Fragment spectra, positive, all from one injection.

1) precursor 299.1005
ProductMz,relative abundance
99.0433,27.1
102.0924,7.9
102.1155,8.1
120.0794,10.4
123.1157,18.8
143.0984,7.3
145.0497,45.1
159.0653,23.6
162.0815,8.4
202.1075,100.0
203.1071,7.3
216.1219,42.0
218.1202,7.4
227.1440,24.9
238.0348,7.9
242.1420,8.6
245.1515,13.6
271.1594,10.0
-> Best ion formula, uncertain: C14H16N2NaO4+. Another ion of the same compound would help confirm this. Retention time: 170 s.

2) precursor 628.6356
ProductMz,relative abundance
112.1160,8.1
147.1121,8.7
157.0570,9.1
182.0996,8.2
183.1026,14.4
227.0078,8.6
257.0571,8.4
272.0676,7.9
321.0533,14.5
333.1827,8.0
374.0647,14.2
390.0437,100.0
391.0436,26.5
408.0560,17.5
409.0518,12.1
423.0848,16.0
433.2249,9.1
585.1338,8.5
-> Fragments with one fitting formula: 147.1121 C6H15N2O2+. Retention time: 193 s.

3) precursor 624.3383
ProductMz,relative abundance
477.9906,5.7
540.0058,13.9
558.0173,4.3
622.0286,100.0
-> Best ion formula, uncertain: C32H50NO11+. The call may need more than this one scan. Much of the strong signal is not assigned to this ion. Retention time: 226 s.

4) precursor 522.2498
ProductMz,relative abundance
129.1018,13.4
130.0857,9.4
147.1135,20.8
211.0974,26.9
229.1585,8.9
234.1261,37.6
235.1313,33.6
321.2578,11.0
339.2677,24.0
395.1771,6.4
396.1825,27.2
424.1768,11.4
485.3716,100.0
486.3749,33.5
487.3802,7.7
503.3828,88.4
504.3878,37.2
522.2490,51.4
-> Fragments with one fitting formula: 129.1018 C6H13N2O+. Retention time: 285 s.

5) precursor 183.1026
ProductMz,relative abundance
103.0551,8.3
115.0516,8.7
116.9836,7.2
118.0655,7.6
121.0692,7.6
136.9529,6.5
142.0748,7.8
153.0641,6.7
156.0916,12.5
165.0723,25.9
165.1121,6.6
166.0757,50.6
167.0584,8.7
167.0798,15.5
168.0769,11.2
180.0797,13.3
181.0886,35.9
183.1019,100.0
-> Losses from the precursor: NH3 to 166.0757, HCN to 156.0916. Fragments with one fitting formula: 118.0655 C8H8N+. Retention time: 369 s.

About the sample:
Sample origin: Mus musculus
Mass spectrometer: impact
Extract: methanol-water (1:1)
Material: caecum tissue
Method: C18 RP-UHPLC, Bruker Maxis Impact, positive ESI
Health: healthy
Project: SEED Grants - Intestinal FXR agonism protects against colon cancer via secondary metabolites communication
Keywords: SEED Grants, Mouse, GNPS, Metabolomics
